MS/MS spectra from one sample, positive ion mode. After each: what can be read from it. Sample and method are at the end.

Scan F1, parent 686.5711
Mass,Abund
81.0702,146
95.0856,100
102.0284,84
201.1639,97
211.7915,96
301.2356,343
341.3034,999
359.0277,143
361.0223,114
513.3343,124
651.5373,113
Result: Composition C43H76NO5+; not identified further. A better scan would help confirm this. tR 1400 s. Energy setting: 25.

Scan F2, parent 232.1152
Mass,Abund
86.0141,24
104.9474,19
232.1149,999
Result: Best ion formula, uncertain: C8H19NNaO5+. Another ion of the same compound would help confirm this. tR 1393 s. Energy setting: 25.

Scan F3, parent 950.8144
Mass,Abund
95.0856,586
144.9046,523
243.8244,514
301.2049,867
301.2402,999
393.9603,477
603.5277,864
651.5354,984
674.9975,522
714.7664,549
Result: Composition C59H109NNaO6+; not identified further. Another ion of the same compound would help confirm this. tR 1395 s. Energy setting: 25.

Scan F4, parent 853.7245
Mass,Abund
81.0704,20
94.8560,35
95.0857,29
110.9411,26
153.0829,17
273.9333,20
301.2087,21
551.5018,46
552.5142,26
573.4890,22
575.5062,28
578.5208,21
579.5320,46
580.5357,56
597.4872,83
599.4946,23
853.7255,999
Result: Best ion formula, uncertain: C53H98NaO6+. tR 1393 s. Energy setting: 25.
Peak assignments: 81.0704: C6H9+ | 95.0857: C7H11+ | 551.5018: C33H68NaO4+ | 575.5062: C37H67O4+ | 579.5320: C35H72NaO4+ | 597.4872: C37H66NaO4+ | 853.7255: precursor

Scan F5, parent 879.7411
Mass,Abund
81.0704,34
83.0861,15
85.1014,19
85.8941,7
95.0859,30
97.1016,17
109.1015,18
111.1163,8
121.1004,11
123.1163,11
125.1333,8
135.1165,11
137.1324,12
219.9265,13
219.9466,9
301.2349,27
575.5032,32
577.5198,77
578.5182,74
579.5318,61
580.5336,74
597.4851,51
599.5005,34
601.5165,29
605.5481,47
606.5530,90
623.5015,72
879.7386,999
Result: Composition C55H100NaO6+; not identified further. Class: Glycerolipids. A better scan would help confirm this. tR 1392 s. Energy setting: 25.
Peak assignments: 81.0704: C6H9+ | 83.0861: C6H11+ | 85.1014: C6H13+ | 95.0859: C7H11+ | 97.1016: C7H13+ | 109.1015: C8H13+ | 111.1163: C8H15+ | 123.1163: C9H15+ | 125.1333: C9H17+ | 135.1165: C10H15+ | 137.1324: C10H17+ | 579.5318: C35H72NaO4+ | 597.4851: C37H66NaO4+ | 599.5005: C37H68NaO4+ | 601.5165: C37H70NaO4+ | 605.5481: C37H74NaO4+ | 623.5015: C39H68NaO4+ | 879.7386: precursor

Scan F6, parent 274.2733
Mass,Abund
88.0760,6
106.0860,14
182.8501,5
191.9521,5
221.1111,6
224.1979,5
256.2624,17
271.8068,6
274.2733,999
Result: Composition C16H36NO2+; not identified further. tR 1398 s. Energy setting: 25.

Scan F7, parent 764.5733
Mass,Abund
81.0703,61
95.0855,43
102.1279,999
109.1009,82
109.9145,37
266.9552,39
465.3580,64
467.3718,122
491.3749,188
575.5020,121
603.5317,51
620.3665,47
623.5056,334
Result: Low-mass fragments fit 109.1009 C8H13+, 102.1279 C6H16N+, 81.0703 C6H9+. No formula scored well. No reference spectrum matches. tR 1392 s. Energy setting: 25.

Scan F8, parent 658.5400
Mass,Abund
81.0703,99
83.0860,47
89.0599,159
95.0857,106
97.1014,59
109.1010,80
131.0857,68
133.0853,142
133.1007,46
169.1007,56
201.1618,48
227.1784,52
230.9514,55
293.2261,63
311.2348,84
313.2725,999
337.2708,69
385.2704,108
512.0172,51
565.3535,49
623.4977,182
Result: Composition C41H72NO5+; not identified further. A better scan would help confirm this. tR 1393 s. Energy setting: 25.

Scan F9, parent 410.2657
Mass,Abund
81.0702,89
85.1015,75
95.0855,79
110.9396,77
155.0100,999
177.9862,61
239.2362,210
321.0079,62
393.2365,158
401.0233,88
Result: Best ion formula, uncertain: C19H41NO6P+. A better scan would help confirm this. tR 1396 s. Energy setting: 25.
Peak assignments: 81.0702: C6H9+ | 85.1015: C6H13+ | 95.0855: C7H11+ | 155.0100: C3H8O5P+

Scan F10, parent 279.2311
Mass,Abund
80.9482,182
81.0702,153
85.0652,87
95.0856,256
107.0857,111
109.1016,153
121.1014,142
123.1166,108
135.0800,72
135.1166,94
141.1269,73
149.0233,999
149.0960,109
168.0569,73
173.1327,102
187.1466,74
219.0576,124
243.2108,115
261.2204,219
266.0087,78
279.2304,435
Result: Composition C18H31O2+; not identified further. The spectrum may be mixed. tR 1397 s. Energy setting: 25.

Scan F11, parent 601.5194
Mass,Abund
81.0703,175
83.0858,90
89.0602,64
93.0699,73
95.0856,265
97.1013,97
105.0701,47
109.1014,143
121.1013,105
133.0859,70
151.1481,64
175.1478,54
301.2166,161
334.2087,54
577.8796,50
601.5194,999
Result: Low-mass fragments fit 151.1481 C11H19+, 121.1013 C9H13+, 109.1014 C8H13+, 105.0701 C8H9+, 97.1013 C7H13+, 95.0856 C7H11+, 93.0699 C7H9+, 89.0602 C4H9O2+, 83.0858 C6H11+, 81.0703 C6H9+. No formula scored well. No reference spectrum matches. tR 1398 s. Energy setting: 25.

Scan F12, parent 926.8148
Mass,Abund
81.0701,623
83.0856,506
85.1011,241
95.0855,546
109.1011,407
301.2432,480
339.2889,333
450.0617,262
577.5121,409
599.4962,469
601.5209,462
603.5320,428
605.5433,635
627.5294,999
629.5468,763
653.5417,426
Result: Composition C59H108NO6+; not identified further. tR 1394 s. Energy setting: 25.

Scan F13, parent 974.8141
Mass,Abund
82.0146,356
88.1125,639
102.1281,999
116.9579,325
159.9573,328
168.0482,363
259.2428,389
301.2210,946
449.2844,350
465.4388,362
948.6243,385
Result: Best ion formula, uncertain: C63H108NO6+. A better scan would help confirm this. tR 1394 s. Energy setting: 25.
Peak assignments: 259.2428: C19H31+ | 449.2844: C33H37O+

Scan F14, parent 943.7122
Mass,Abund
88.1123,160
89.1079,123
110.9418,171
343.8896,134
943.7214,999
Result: Best ion formula, uncertain: C59H100KO6+. Another ion of the same compound would help confirm this. tR 1392 s. Energy setting: 25.

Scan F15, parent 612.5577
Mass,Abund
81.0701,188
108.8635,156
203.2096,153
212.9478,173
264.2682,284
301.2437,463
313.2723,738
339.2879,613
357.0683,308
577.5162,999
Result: Composition C37H74NO5+; not identified further. tR 1394 s. Energy setting: 25.

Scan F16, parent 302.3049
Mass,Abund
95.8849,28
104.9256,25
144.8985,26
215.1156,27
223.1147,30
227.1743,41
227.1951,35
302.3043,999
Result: Best ion formula, uncertain: C18H40NO2+. tR 1399 s. Energy setting: 25.

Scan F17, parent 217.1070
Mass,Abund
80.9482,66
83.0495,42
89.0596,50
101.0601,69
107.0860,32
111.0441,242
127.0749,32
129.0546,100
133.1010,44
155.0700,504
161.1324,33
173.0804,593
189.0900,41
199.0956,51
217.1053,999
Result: Low-mass fragments fit 111.0441 C6H7O2+, 107.0860 C8H11+, 101.0601 C5H9O2+, 89.0596 C4H9O2+, 83.0495 C5H7O+. No formula scored well. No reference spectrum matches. tR 1392 s. Energy setting: 25.

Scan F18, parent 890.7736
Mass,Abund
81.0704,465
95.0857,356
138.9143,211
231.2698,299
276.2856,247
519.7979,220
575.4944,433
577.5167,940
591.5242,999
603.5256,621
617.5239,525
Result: Low-mass fragments fit 95.0857 C7H11+, 81.0704 C6H9+. No formula scored well. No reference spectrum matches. tR 1398 s. Energy setting: 25.

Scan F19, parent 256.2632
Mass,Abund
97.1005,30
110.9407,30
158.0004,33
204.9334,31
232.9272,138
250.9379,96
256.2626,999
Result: Best ion formula, uncertain: C16H34NO+. The call may need more than this one scan. tR 1392 s. Energy setting: 25.

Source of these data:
Instrument: Thermo Q Exactive Plus Orbitrap
Run type: pooled QC
Method: positive mode, reversed phase C18
Sample: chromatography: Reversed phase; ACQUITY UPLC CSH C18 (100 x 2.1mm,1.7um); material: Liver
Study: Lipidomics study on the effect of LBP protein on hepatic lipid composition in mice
